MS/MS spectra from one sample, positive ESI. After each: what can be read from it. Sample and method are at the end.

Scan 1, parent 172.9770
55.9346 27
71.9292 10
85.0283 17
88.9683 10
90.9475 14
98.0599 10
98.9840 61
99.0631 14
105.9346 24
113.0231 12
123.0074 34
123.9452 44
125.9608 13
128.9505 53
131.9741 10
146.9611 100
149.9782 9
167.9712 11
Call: Reads as inorganic or metal-containing ion. Eluted at 1.6 min.

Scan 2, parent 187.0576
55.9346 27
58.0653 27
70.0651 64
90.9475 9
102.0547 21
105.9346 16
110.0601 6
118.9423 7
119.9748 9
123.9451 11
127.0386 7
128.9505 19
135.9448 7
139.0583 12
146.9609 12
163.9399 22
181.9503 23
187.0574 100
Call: Fragments with one fitting formula: 110.0601 C6H8NO+. No confident formula. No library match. Eluted at 1.6 min.

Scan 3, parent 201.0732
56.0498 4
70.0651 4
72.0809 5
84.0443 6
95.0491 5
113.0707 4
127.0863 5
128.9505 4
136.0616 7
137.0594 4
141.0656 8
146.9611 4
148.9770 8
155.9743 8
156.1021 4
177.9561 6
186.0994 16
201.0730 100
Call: Fragments with one fitting formula: 141.0656 C6H9N2O2+, 136.0616 C5H6N5+, 127.0863 C6H11N2O+, 84.0443 C4H6NO+, 70.0651 C4H8N+, 56.0498 C3H6N+. Commonly read as 136.0616 (protonated adenine), 84.0443 (glutamate or glutamine fragment), 70.0651 (proline immonium), though other structures fit. No confident formula. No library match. Eluted at 1.6 min.

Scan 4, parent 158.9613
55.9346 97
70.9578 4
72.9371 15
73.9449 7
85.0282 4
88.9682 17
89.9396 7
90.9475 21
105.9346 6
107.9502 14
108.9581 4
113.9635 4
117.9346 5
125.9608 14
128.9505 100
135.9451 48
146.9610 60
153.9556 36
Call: Reads as inorganic or metal-containing ion. Eluted at 1.6 min.

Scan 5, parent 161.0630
61.0108 23 C2H5S+ loss of C5H8O2
71.0491 35 C4H7O+ loss of C3H6OS
99.0438 100 C5H7O2+ loss of C2H6S
149.0023 4
161.0626 71 precursor
Call: Tentative composition C7H13O2S+. Eluted at 1.7 min.
Structure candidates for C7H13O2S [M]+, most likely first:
10% [(E)-4-methoxy-4-oxobut-2-enyl]-dimethylsulfanium, COC(=O)C=CC[S+](C)C
5% C=C(C[S+](C)C)C(=O)OC (in silico)
4% CC(=O)C(=O)CC[S+](C)C (in silico)
81% something else

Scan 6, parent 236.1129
60.0445 7 C2H6NO+ loss of C7H12O5
72.0443 5 C3H6NO+ loss of C6H12O5
84.0443 28 C4H6NO+ loss of C5H12O5
88.0392 5 C3H6NO2+ loss of C6H12O4
96.0441 7 C5H6NO+ loss of C4H12O5
98.0599 15 C5H8NO+ loss of C4H10O5
116.0704 9 C5H10NO2+ loss of C4H8O4
118.0498 5 C4H8NO3+ loss of C5H10O3
126.0548 78 C6H8NO2+ loss of C3H10O4
138.0547 100 C7H8NO2+ loss of C2H10O4
141.0544 6 C7H9O3+ loss of C2H9NO3
144.0653 31 C6H10NO3+ loss of C3H8O3
158.0809 6 C7H12NO3+ loss of C2H6O3
168.0652 29 C8H10NO3+ loss of CH8O3
176.0920 5 C7H14NO4+ loss of C2H4O2
186.0758 23 C8H12NO4+ loss of CH6O2
204.0863 26 C8H14NO5+ loss of CH4O
218.1016 6 C9H16NO5+ loss of H2O
Call: Likely Methyl 2-acetamido-2-deoxy-glucopyranoside, COC1OC(CO)C(O)C(O)C1NC(C)=O or a close isomer (C9H17NO6, [M+H]+). Likely class: Organooxygen compounds. Eluted at 1.7 min.

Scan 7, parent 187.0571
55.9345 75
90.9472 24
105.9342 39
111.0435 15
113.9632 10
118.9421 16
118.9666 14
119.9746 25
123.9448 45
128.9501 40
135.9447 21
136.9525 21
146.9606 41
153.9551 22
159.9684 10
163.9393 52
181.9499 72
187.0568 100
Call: Reads as inorganic or metal-containing ion. Eluted at 1.7 min.

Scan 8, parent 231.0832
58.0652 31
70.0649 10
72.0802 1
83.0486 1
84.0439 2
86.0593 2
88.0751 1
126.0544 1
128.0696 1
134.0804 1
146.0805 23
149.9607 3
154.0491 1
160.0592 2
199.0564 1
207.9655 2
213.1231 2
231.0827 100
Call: Fragments with one fitting formula: 86.0593 C4H8NO+, 84.0439 C4H6NO+, 70.0649 C4H8N+. Commonly read as 70.0649 (proline immonium), though other structures fit. No confident formula. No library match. Eluted at 1.7 min.

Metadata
Source given for the study: environmental samples
Study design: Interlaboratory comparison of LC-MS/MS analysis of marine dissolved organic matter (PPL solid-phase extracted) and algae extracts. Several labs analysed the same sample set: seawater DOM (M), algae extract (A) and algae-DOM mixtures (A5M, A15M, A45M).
Sample: material: algae extract 45% in marine DOM; method: laboratory 16; extract: PPL solid-phase extraction
Project: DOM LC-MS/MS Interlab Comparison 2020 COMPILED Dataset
